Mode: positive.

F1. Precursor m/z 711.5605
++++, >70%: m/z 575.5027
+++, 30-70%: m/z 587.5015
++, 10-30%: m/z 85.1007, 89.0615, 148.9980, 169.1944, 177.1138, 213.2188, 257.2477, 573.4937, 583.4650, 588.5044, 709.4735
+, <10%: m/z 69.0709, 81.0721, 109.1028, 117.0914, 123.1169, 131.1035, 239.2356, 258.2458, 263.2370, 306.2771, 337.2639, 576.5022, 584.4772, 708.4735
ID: Low-mass fragments fit 169.1944 C12H25+, 123.1169 C9H15+, 117.0914 C6H13O2+, 85.1007 C6H13+. Eluted at 9.4 min.

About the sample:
Source given for the study: food metagenome
MS platform: maXis
Study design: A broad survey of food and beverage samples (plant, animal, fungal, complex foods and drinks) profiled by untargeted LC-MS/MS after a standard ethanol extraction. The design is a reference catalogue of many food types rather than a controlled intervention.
Extract: ethanol-water (19:1)
Material: Carrots_cooked_NS_as_to_form_fat_added_in_cooking
Method: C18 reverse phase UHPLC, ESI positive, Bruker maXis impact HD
Food category: food_source_plant
Setting: solid material, frozen
Dataset: GFOP - Food - Beverage - Data set 1
Tags: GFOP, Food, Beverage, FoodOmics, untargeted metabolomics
